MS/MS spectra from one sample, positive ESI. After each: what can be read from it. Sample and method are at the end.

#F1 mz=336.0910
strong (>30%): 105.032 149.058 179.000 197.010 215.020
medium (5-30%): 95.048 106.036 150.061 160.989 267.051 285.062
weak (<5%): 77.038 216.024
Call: Likely calcium adduct ion: CaC11H22NO8+. Confidence 0.53. RT 6.0 min.

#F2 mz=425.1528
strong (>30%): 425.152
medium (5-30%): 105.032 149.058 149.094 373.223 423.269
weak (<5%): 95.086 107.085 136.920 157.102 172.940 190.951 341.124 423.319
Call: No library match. No confident formula. By mass alone: 95.086 C7H11+. RT 6.0 min.

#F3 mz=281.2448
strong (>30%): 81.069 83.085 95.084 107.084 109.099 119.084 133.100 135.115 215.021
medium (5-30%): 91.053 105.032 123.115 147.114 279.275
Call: Ion formula probably C18H33O2+. This scan alone may not settle the call. Confidence 0.78. RT 6.1 min.
Fragment ions: 81.069 C6H9+; 83.085 C6H11+; 91.053 C7H7+; 95.084 C7H11+; 107.084 C8H11+; 109.099 C8H13+; 119.084 C9H11+; 123.115 C9H15+; 133.100 C10H13+; 135.115 C10H15+

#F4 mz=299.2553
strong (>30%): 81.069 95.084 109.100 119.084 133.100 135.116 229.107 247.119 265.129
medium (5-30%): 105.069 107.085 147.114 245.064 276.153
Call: Ion formula probably C18H35O3+. This scan alone may not settle the call. Confidence 0.85. RT 6.1 min.
Fragment ions: 81.069 C6H9+; 95.084 C7H11+; 105.069 C8H9+; 107.085 C8H11+; 109.100 C8H13+; 119.084 C9H11+; 133.100 C10H13+; 135.116 C10H15+
Structure candidates for C18H34O3 [M+H]+, most likely first: FA 18:1+1O, CCCCCCCCC1OC1CCCCCCCC(=O)O (0.23); not listed (0.77)

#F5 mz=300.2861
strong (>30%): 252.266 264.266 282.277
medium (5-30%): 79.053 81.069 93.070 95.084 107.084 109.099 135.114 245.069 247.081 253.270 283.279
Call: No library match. No confident formula. Precursor loses H2O to 282.277, 2 H2O to 264.266. RT 6.1 min.

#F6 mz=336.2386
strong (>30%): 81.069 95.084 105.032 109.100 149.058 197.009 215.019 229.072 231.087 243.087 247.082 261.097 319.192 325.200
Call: Likely calcium adduct ion: CaC15H38NO4+. Confidence 0.54. RT 6.2 min.

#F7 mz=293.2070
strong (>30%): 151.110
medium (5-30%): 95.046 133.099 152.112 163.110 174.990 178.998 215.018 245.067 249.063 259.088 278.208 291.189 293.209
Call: Ion formula probably C16H30NaO3+. This scan alone may not settle the call. Confidence 0.69. RT 6.3 min.
Fragment ions: 95.046 C4H8NaO+; 163.110 C9H16NaO+; 293.209 C16H30NaO3+ precursor

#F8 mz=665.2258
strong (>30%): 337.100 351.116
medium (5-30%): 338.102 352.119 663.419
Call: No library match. Formula candidates: C35H37O13+, score 0.25. RT 6.3 min.

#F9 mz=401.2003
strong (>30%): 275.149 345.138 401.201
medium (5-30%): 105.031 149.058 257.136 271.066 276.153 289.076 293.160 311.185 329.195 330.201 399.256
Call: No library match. No confident formula. Precursor loses C4H8 to 345.138. RT 6.4 min.

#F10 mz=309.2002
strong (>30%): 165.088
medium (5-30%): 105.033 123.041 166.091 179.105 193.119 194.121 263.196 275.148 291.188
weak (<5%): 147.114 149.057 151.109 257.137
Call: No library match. Formula candidates: C13H29N2O6+, score 0.55. The first would be C13H28N2O6 as [M+H]+. If C13H29N2O6+: main product ions: 291.188 C13H27N2O5+, 263.196 C12H27N2O4+, 193.119 C7H17N2O4+, 179.105 C11H15O2+, 165.088 C5H13N2O4+, 151.109 C5H15N2O3+, 149.057 C4H9N2O4+, 147.114 C6H15N2O2+, 123.041 C2H7N2O4+, 105.033 C7H5O+. RT 6.4 min.

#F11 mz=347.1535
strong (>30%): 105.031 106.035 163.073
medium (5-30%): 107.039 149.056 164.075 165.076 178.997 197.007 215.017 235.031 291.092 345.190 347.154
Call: Ion formula probably C19H23O6+. This spectrum alone may not be enough to confirm it. Much of the strong signal is not assigned to this ion. RT 6.5 min.

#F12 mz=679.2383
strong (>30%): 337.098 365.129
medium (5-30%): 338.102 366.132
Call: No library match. Formula candidates: C36H39O13+, score 0.17. RT 6.6 min.

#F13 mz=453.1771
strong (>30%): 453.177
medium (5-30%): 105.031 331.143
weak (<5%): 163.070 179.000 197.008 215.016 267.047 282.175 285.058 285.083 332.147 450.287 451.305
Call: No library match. Formula candidates: C23H25N4O6+, score 0.38. RT 6.7 min.

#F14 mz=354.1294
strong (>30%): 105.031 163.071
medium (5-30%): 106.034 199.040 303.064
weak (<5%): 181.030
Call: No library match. No confident formula. RT 6.7 min.

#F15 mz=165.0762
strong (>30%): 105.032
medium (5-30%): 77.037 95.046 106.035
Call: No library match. Formula candidates: C7H9N4O+, score 0.30. RT 6.8 min.

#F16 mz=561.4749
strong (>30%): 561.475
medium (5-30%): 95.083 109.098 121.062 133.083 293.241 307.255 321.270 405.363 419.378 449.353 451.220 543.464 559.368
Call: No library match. No confident formula. Precursor loses H2O to 543.464. RT 6.8 min.

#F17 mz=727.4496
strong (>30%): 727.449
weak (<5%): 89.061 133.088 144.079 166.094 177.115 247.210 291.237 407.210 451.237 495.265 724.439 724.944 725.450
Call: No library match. No confident formula. By mass alone: 89.061 C4H9O2+. Commonly read as 89.061 (polyethylene glycol unit), though other structures fit. RT 6.9 min.

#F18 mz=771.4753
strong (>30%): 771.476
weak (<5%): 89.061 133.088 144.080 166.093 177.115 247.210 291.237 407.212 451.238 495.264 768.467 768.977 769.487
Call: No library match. No confident formula. By mass alone: 89.061 C4H9O2+. Commonly read as 89.061 (polyethylene glycol unit), though other structures fit. RT 6.9 min.

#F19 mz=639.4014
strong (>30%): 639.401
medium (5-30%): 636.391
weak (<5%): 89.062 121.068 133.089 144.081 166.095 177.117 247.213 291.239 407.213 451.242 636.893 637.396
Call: Ion formula probably C33H60NaO10+. This ion alone may not settle the call. RT 7.0 min.

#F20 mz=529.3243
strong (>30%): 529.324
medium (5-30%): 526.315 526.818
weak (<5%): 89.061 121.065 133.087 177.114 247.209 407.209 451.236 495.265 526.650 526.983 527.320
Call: Ion formula probably C26H51NaO7P+. This ion alone may not settle the call. RT 7.0 min.

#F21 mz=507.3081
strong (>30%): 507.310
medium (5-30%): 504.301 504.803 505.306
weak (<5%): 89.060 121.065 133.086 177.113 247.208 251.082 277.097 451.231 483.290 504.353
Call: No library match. No confident formula. By mass alone: 89.060 C4H9O2+. Commonly read as 89.060 (polyethylene glycol unit), though other structures fit. RT 7.0 min.

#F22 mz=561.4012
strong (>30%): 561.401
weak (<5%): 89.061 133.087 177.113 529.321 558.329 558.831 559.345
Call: Ion formula probably C28H58NaO9+. This scan alone may not settle the call. RT 7.0 min.

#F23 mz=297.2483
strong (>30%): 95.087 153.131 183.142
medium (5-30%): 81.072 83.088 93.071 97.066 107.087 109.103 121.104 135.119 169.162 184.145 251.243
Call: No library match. No confident formula. Precursor loses CH2O2 to 251.243. By mass alone: 97.066 C6H9O+, 93.071 C7H9+, 81.072 C6H9+. RT 7.1 min.

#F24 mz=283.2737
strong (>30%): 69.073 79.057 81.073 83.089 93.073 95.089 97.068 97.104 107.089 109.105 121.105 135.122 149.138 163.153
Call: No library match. No confident formula. RT 7.2 min.

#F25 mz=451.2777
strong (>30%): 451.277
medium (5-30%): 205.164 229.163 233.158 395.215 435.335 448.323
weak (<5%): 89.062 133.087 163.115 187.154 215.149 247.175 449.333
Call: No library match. No confident formula. Precursor loses C4H8 to 395.215. RT 7.8 min.

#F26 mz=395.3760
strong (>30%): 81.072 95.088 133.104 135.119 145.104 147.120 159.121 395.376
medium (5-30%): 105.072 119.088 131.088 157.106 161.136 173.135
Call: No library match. No confident formula. RT 7.9 min.

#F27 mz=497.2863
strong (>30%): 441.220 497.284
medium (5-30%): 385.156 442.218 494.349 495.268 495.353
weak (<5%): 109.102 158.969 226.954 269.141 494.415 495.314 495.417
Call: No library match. No confident formula. Precursor loses C4H8 to 441.220. By mass alone: 109.102 C8H13+. RT 8.2 min.

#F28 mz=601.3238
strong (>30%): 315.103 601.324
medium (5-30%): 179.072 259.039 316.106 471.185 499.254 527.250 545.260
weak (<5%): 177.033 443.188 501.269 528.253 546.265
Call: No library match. Formula candidates: C30H49O12+, score 0.23. Precursor loses C4H8 to 545.260. RT 8.2 min.

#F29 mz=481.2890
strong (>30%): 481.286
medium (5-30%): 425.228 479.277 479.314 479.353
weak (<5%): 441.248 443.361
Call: Ion formula probably C32H37N2O2+. This scan alone may not settle the call. RT 8.2 min.

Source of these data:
Species: Homo sapiens
MS platform: impact
Study design: Fecal metabolomics of children and adolescents with type 1 diabetes compared with healthy controls. Stool extracts were analysed by untargeted LC-MS/MS, with solvent, resuspension and no-injection blanks and standard mixes as controls.
Material: feces
Method: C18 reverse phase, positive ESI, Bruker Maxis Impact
Extract: methanol-water (1:1)
Clinical group: healthy
Data set: SEED Grants - - Fecal
